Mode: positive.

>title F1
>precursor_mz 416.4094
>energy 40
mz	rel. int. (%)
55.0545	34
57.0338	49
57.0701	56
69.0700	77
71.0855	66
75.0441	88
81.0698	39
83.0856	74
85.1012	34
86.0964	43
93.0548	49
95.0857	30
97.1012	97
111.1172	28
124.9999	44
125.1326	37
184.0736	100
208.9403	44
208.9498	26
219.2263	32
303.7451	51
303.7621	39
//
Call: By mass alone: 125.1326 C9H17+, 111.1172 C8H15+, 97.1012 C7H13+, 95.0857 C7H11+, 93.0548 C3H9O3+, 86.0964 C5H12N+, 85.1012 C6H13+, 83.0856 C6H11+, 81.0698 C6H9+, 75.0441 C3H7O2+, 71.0855 C5H11+, 69.0700 C5H9+, 57.0701 C4H9+, 57.0338 C3H5O+, 55.0545 C4H7+. It comes off at 10.7 min.

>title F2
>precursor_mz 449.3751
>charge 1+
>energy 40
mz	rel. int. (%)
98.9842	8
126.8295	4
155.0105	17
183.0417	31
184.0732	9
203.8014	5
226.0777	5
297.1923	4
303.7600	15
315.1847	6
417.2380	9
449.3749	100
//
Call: Composition C30H50NaO+; not identified further. This ion alone may not settle the call. It comes off at 10.8 min.

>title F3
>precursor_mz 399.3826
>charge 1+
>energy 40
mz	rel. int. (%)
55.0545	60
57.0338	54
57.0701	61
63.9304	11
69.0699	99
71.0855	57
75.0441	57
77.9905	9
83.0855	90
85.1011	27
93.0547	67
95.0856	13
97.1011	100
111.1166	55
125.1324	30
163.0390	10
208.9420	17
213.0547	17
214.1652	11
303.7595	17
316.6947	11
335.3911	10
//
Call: A weak lead: MG O-22:1, C25H50O3, [M+H]+. It comes off at 10.7 min.
Annotated peaks: 125.1324 = C9H17+ | 111.1166 = C8H15+ | 97.1011 = C7H13+ | 95.0856 = C7H11+ | 93.0547 = C3H9O3+ | 85.1011 = C6H13+ | 83.0855 = C6H11+ | 75.0441 = C3H7O2+ | 71.0855 = C5H11+ | 69.0699 = C5H9+ | 57.0701 = C4H9+ | 57.0338 = C3H5O+ | 55.0545 = C4H7+

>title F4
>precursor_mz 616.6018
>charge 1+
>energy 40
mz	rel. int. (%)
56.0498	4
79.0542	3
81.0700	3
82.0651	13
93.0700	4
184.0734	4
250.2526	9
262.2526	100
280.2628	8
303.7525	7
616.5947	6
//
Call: A weak lead: Cer 41:2;O2, C41H79NO3, [M+H-H2O]+. It comes off at 10.9 min.
Annotated peaks: 280.2628 = C18H34NO+ | 262.2526 = C18H32N+ | 250.2526 = C17H32N+ | 82.0651 = C5H8N+

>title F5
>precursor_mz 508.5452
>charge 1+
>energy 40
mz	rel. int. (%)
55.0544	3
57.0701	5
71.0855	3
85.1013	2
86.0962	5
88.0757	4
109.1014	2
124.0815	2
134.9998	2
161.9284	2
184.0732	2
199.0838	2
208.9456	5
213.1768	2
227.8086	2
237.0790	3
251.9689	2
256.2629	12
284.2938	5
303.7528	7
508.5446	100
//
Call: C34H70NO+; most likely C34H69NO as [M+H]+. No structure assigned. It comes off at 10.8 min.
Chance of each structure for C34H69NO [M+H]+: N-octadecylhexadecanamide, CCCCCCCCCCCCCCCCCCNC(=O)CCCCCCCCCCCCCCC: 0.30 | N-hexadecyloctadecanamide, CCCCCCCCCCCCCCCCCC(=O)NCCCCCCCCCCCCCCCC: 0.09 | not listed: 0.61
Annotated peaks: 508.5446 = C34H70NO+ precursor | 284.2938 = C18H38NO+ | 256.2629 = C16H34NO+ | 109.1014 = C8H13+ | 88.0757 = C4H10NO+ | 86.0962 = C5H12N+ | 85.1013 = C6H13+ | 71.0855 = C5H11+ | 57.0701 = C4H9+ | 55.0544 = C4H7+

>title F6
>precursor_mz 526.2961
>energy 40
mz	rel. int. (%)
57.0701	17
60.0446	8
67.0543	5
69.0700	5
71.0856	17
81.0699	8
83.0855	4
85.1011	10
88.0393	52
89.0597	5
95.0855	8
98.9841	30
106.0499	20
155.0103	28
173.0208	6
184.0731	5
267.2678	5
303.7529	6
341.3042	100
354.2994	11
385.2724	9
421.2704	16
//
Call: Tentative formulas, best first: C24H49NO7PS+, score 0.10. By mass alone: 106.0499 C3H8NO3+, 95.0855 C7H11+, 88.0393 C3H6NO2+, 85.1011 C6H13+, 81.0699 C6H9+, 71.0856 C5H11+, 69.0700 C5H9+, 67.0543 C5H7+, 60.0446 C2H6NO+, 57.0701 C4H9+. The spectrum may be mixed. It comes off at 10.8 min.

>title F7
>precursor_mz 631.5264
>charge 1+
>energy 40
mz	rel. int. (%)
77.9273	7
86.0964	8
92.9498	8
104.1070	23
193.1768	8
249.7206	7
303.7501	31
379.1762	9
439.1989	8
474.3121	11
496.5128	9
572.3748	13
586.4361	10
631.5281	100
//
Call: By mass alone: 104.1070 C5H14NO+, 86.0964 C5H12N+. It comes off at 10.9 min.

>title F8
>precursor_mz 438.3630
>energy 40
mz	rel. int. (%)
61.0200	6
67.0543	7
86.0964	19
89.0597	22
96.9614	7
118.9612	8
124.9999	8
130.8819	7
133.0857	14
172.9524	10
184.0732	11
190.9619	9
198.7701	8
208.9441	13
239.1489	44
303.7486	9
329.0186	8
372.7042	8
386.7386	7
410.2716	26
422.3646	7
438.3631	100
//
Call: By mass alone: 133.0857 C6H13O3+, 89.0597 C4H9O2+, 86.0964 C5H12N+, 67.0543 C5H7+. The spectrum may be mixed. It comes off at 10.8 min.

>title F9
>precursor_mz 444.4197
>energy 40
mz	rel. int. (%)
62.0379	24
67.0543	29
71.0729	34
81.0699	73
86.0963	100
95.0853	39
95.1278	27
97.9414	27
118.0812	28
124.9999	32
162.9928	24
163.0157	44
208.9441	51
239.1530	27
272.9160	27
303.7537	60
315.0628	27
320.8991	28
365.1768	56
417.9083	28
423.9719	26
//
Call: Tentative composition C30H54NO+. Some main peaks are unassigned, so the spectrum may be mixed. The spectrum may be mixed. It comes off at 10.8 min.

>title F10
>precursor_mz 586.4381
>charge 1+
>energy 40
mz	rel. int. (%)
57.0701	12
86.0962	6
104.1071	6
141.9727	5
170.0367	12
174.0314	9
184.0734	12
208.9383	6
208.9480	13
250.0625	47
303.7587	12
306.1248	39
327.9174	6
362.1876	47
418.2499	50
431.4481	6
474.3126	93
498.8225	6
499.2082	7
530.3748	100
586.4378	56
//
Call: C36H61NO3P+; most likely C36H60NO3P as [M+H]+. No structure assigned. Class: Benzene and substituted derivatives. It comes off at 10.9 min.
Chance of each structure for C36H60NO3P [M+H]+: CCCCN(CCCC)P(=O)(Oc1ccc(C(C)(C)C)cc1C(C)(C)C)Oc1ccc(C(C)(C)C)cc1C(C)(C)C (in silico): 0.11 | CC(C)(C)c1cc(C(C)(C)C)c(OP(N)(=O)Oc2c(C(C)(C)C)cc(C(C)(C)C)cc2C(C)(C)C)c(C(C)(C)C)c1 (in silico): 0.03 | not listed: 0.86
Annotated peaks: 586.4378 = C36H61NO3P+ precursor | 530.3748 = C32H53NO3P+ loss of C4H8 | 474.3126 = C28H45NO3P+ loss of C8H16 | 418.2499 = C24H37NO3P+ loss of C12H24 | 362.1876 = C20H29NO3P+ | 306.1248 = C16H21NO3P+ | 250.0625 = C12H13NO3P+ | 174.0314 = C6H9NO3P+ | 86.0962 = C5H12N+ | 57.0701 = C4H9+

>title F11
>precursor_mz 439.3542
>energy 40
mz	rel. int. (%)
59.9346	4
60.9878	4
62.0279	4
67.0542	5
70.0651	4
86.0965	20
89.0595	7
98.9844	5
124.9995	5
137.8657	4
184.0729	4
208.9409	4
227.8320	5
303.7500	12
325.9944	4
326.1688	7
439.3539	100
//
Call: By mass alone: 89.0595 C4H9O2+, 86.0965 C5H12N+, 70.0651 C4H8N+, 67.0542 C5H7+. It comes off at 10.8 min.

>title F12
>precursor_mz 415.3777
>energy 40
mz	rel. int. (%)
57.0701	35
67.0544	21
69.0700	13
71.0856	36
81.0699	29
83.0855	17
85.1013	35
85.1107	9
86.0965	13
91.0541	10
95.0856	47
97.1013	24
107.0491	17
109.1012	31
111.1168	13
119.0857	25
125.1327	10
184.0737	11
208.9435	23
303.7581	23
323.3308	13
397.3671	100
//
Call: Precursor loses H2O to 397.3671. By mass alone: 125.1327 C9H17+, 119.0857 C9H11+, 111.1168 C8H15+, 109.1012 C8H13+, 107.0491 C7H7O+, 97.1013 C7H13+, 95.0856 C7H11+, 91.0541 C7H7+, 86.0965 C5H12N+, 85.1013 C6H13+, 83.0855 C6H11+, 81.0699 C6H9+, 71.0856 C5H11+, 69.0700 C5H9+, 67.0544 C5H7+, 57.0701 C4H9+. It comes off at 10.7 min.

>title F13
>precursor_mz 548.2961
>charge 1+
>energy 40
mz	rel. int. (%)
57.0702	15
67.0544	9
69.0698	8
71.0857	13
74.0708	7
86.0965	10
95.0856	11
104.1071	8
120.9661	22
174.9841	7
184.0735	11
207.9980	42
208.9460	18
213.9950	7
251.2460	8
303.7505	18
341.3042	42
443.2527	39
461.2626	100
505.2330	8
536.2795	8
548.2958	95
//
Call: A weak lead: LPS 18:0, C24H48NO9P, [M+Na]+. It comes off at 10.9 min.
Annotated peaks: 548.2958 = C24H48NNaO9P+ precursor | 461.2626 = C21H43NaO7P+ loss of C3H5NO2 | 443.2527 = C21H41NaO6P+ loss of C3H7NO3 | 341.3042 = C21H41O3+ | 208.9460 = C2H3NaO8P+ | 207.9980 = C3H8NNaO6P+ | 104.1071 = C5H14NO+ | 95.0856 = C7H11+ | 86.0965 = C5H12N+ | 71.0857 = C5H11+ | 69.0698 = C5H9+ | 67.0544 = C5H7+ | 57.0702 = C4H9+

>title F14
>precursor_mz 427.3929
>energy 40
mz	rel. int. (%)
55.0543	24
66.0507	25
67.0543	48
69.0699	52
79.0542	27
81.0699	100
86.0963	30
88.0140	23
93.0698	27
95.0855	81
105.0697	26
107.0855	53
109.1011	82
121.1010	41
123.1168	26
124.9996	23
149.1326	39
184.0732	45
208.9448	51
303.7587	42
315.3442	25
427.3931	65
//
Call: By mass alone: 149.1326 C11H17+, 123.1168 C9H15+, 121.1010 C9H13+, 109.1011 C8H13+, 107.0855 C8H11+, 105.0697 C8H9+, 95.0855 C7H11+, 93.0698 C7H9+, 86.0963 C5H12N+, 81.0699 C6H9+, 79.0542 C6H7+, 69.0699 C5H9+, 67.0543 C5H7+, 55.0543 C4H7+. It comes off at 10.8 min.

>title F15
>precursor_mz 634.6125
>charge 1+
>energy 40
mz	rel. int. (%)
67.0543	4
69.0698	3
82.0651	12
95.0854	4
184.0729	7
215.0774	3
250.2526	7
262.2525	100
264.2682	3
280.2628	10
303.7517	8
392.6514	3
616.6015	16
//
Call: A weak lead: Cer 41:2;O2, C41H79NO3, [M+H]+. It comes off at 10.9 min.
Annotated peaks: 616.6015 = C41H78NO2+ loss of H2O | 280.2628 = C18H34NO+ | 262.2525 = C18H32N+ | 250.2526 = C17H32N+ | 82.0651 = C5H8N+

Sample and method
Sample origin: Homo sapiens
Acquired on: Thermo Q Exactive HF-X Orbitrap
This injection: material: monocytes (cultured cells); method: reversed phase C18, positive mode; treatment: beta-glucan; sample source: Cultured cells; chromatography: Reversed phase; ACQUITY UPLC BEH C18 (100 x 2.1mm,1.7um)
Study: Lactate activates trained immunity by fueling the tricarboxylic acid cycle and regulating histone lactylation
Accession: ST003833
